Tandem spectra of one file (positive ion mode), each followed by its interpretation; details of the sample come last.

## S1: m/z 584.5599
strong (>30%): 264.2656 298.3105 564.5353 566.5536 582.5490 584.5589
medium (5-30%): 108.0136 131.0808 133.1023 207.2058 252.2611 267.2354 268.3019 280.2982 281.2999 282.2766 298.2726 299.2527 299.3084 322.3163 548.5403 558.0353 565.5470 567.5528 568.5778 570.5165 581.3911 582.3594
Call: Ion formula probably C36H74NO4+. Retention time: 590 s.

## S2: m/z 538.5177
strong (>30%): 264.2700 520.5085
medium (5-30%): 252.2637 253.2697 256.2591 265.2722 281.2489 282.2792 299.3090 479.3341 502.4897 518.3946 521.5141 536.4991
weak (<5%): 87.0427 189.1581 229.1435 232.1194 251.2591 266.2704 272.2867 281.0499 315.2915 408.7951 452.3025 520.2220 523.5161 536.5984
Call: The ion is C34H68NO3+. A better scan would help confirm this. Retention time: 589 s.

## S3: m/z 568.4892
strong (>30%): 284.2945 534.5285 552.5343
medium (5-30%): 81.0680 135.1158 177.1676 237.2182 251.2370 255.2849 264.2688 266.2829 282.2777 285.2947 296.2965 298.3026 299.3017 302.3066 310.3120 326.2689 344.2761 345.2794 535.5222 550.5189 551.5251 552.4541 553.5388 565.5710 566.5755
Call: The ion is C34H66NO5+. A better scan would help confirm this. Much of the strong signal is not assigned to this ion. Retention time: 584 s.

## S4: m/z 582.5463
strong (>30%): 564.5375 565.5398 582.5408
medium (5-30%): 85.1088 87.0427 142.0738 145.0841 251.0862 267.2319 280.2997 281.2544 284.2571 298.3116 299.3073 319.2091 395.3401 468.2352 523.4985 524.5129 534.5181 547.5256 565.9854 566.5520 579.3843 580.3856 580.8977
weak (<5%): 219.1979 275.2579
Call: Ion formula probably C36H72NO4+. Retention time: 589 s.

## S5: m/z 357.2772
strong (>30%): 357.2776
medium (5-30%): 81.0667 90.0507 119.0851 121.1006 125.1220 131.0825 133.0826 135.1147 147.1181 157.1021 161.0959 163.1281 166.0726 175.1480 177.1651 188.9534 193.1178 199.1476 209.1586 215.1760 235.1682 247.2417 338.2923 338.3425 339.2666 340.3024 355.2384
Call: The ion is C24H37O2+. Retention time: 582 s.

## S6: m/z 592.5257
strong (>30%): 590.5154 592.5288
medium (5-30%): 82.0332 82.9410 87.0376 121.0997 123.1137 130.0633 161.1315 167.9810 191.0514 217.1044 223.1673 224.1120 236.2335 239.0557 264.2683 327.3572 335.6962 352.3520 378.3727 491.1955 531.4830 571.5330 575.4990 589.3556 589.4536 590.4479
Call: The ion is C35H71NNaO4+. Another ion of the same compound would help confirm this. Retention time: 579 s.

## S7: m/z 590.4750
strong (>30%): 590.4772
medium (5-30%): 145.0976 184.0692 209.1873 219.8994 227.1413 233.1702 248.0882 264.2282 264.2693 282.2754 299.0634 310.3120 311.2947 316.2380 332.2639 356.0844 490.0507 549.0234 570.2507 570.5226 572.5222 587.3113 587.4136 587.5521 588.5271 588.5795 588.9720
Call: Ion formula probably C36H64NO5+. A better scan would help confirm this. Retention time: 584 s.

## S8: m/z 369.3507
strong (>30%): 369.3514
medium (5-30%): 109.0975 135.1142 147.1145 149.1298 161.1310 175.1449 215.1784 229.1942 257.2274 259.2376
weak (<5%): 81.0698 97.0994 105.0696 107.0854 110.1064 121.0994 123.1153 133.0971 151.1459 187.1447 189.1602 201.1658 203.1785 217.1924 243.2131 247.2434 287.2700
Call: Ion C27H45+, likely [M+H-H2O]+ of C27H46O; structure open. A better scan would help confirm this. Retention time: 577 s.
Peak assignments: 81.0698: C6H9+ | 97.0994: C7H13+ | 105.0696: C8H9+ | 107.0854: C8H11+ | 121.0994: C9H13+ | 123.1153: C9H15+ | 147.1145: C11H15+ | 151.1459: C11H19+ | 161.1310: C12H17+ | 203.1785: C15H23+ | 215.1784: C16H23+ | 217.1924: C16H25+ | 229.1942: C17H25+ | 287.2700: C21H35+ loss of C6H10 | 369.3514: C27H45+ precursor
Ranked candidates: Cholesterol, CC(C)CCCC(C)C1CCC2C3CC=C4CC(O)CCC4(C)C3CCC12C as [M+H-H2O]+ 0.22 | 5-beta-cholestan-3-beta,6-beta-diol, CC(C)CCCC(C)C1CCC2C3CC(O)C4CC(O)CCC4(C)C3CCC12C as [M+H-2H2O]+ 0.06 | CC(C)CCCC(C)C1CCC2C3CCC4CC(O)CC(O)C4(C)C3CCC12C as [M+H-2H2O]+ 0.04 | 5alpha-Hydroxycholesterol, CC(C)CCCC(C)C1CCC2C3CCC4(O)CC(O)CCC4(C)C3CCC12C as [M+H-2H2O]+ 0.04 | something else 0.64

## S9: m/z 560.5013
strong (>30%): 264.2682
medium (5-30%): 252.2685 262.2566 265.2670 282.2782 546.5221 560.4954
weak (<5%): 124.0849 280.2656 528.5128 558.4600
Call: A weak lead: Cer 36:4;O2, C36H65NO3, [M+H]+. A better scan would help confirm this. Retention time: 596 s.
Peak assignments: 252.2685: C17H34N+ | 264.2682: C18H34N+ | 282.2782: C18H36NO+ | 560.4954: C36H66NO3+ precursor

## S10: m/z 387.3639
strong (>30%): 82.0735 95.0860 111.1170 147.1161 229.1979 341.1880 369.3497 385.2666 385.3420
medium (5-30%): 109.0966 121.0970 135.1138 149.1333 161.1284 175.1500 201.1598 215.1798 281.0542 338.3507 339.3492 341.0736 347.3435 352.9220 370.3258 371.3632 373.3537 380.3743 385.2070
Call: The ion is C27H47O+. A better scan would help confirm this. Retention time: 578 s.

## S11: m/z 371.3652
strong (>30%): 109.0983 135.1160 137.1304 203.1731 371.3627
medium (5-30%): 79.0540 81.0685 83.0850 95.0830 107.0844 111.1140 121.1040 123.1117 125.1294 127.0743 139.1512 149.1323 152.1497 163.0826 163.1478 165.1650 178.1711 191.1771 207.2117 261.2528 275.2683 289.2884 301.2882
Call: The ion is C27H47+. A better scan would help confirm this. Retention time: 591 s.

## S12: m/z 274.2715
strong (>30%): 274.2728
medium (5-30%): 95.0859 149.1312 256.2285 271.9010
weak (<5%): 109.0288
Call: Ion formula probably C16H36NO2+. A better scan would help confirm this. Retention time: 600 s.

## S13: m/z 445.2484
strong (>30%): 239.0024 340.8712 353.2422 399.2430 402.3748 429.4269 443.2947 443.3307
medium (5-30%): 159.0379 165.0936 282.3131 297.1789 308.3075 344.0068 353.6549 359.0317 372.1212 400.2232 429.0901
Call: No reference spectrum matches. Formula: undetermined. Losses from the precursor: CH3NO to 400.2232, CH2O2 to 399.2430. Retention time: 600 s.

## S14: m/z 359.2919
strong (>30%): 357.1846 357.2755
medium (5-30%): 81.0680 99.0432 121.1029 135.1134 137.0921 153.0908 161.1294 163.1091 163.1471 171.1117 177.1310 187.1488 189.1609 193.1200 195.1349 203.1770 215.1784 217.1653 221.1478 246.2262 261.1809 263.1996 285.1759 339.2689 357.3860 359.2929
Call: Ion formula probably C24H39O2+. Retention time: 586 s.

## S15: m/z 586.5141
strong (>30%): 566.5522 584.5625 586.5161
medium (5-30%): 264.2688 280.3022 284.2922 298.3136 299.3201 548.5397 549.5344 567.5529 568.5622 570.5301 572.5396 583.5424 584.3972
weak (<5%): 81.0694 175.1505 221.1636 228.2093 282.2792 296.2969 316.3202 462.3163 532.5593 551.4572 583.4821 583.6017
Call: Ion formula probably C38H68NO3+. A better scan would help confirm this. Much of the strong signal is not assigned to this ion. Retention time: 599 s.

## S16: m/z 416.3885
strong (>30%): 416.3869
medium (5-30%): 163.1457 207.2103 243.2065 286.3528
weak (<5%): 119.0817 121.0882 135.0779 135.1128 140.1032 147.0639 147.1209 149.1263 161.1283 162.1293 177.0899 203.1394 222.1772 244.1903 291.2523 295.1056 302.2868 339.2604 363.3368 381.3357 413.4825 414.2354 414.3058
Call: Ion formula probably C28H50NO+. Another ion of the same compound would help confirm this. Retention time: 577 s.

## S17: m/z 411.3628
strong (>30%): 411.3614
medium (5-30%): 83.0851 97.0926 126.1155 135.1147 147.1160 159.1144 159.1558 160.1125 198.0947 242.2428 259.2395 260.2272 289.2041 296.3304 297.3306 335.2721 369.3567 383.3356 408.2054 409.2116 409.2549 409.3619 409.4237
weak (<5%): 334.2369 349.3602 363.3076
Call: The ion is C29H47O+. A better scan would help confirm this. Retention time: 582 s.

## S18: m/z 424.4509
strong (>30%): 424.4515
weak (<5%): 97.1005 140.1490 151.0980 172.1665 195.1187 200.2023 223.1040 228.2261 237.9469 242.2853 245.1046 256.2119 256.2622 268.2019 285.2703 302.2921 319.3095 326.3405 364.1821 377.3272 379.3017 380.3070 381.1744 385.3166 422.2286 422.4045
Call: Ion formula probably C28H58NO+. A better scan would help confirm this. Retention time: 598 s.

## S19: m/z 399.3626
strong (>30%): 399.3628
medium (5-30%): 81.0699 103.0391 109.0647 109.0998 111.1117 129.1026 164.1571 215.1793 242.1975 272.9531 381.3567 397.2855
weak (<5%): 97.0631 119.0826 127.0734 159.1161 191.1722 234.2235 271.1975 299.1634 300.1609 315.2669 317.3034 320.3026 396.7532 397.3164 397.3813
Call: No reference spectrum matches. Ranked ion formulas (unconfirmed): C28H47O+ (score 0.37, explains 35%). By mass alone: 159.1161 C12H15+, 129.1026 C6H13N2O+, 81.0699 C6H9+. Retention time: 576 s.

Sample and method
Source: Homo sapiens
MS platform: maXis
Study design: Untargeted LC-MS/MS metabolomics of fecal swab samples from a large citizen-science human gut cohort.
Material: feces
Clinical group: unhealthy (not otherwise specified)
Extract: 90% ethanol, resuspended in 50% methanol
Study: AmericanGut3K dataset
MassIVE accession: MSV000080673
